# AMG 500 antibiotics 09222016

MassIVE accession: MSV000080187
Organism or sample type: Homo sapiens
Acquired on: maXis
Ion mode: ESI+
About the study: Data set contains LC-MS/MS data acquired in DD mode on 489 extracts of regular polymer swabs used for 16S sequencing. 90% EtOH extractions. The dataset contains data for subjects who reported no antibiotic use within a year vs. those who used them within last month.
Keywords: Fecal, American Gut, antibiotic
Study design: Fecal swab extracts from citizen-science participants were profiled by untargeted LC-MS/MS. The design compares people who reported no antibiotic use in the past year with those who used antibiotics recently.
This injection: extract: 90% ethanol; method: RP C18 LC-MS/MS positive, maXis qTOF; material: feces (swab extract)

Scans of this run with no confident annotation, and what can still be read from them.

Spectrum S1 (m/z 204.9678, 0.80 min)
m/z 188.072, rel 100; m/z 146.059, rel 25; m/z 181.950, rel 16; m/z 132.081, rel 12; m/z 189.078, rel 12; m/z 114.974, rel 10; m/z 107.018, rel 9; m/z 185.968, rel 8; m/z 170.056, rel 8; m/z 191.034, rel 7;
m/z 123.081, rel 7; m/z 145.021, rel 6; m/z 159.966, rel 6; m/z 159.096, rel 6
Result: Likely inorganic or metal-containing ion. A better scan would help confirm this.

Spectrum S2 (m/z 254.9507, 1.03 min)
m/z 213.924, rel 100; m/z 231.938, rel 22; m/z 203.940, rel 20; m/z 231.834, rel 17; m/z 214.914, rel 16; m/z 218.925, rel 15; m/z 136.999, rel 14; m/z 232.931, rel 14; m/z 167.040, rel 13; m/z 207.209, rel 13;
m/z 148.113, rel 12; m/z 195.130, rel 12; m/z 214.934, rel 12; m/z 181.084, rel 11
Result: No confident formula. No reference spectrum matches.

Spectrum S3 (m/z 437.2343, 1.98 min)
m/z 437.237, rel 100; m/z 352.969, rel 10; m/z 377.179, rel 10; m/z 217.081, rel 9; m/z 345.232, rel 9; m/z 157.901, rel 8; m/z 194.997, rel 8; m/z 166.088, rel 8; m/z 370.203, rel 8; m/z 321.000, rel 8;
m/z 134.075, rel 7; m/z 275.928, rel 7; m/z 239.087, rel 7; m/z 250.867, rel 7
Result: Best ion formula, uncertain: C18H38NaO10+. This ion alone may not settle the call.

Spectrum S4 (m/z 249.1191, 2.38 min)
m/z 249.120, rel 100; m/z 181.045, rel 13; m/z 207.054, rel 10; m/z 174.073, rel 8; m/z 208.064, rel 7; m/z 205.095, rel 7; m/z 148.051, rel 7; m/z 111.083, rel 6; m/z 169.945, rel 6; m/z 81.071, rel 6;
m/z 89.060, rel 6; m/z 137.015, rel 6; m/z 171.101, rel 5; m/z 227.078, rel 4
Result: No confident formula. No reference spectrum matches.

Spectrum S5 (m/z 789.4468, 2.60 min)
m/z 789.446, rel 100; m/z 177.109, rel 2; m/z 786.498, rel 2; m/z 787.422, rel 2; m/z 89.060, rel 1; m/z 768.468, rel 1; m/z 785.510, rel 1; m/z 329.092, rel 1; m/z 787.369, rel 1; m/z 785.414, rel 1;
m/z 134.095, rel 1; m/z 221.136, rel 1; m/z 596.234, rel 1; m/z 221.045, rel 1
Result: Fragments with one fitting formula: 89.060 C4H9O2+. Commonly read as 89.060 (polyethylene glycol unit), though other structures fit. No confident formula. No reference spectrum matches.

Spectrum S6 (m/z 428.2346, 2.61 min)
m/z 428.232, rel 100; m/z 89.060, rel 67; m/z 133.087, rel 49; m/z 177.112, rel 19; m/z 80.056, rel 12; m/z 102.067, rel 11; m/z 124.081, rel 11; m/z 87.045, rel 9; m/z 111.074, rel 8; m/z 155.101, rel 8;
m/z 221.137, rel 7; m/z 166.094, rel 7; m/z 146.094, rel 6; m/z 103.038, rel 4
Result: Fragments with one fitting formula: 89.060 C4H9O2+, 87.045 C4H7O2+. Commonly read as 89.060 (polyethylene glycol unit), though other structures fit. No confident formula. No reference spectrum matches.

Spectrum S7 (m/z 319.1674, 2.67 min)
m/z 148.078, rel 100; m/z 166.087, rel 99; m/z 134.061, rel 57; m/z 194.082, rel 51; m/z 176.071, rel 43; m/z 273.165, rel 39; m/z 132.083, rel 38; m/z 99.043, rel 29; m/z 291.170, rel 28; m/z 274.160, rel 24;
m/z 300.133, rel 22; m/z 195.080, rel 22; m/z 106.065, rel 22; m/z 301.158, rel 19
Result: Composition C17H23N2O4+; not identified further. A better scan would help confirm this.

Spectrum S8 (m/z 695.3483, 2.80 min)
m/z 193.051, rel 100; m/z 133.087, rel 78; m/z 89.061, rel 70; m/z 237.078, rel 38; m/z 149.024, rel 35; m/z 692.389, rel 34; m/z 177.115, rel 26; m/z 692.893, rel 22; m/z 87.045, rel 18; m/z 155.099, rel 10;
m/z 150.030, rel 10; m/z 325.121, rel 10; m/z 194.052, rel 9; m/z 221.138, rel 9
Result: Fragments with one fitting formula: 89.061 C4H9O2+, 87.045 C4H7O2+. Commonly read as 89.061 (polyethylene glycol unit), though other structures fit. No confident formula. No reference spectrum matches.
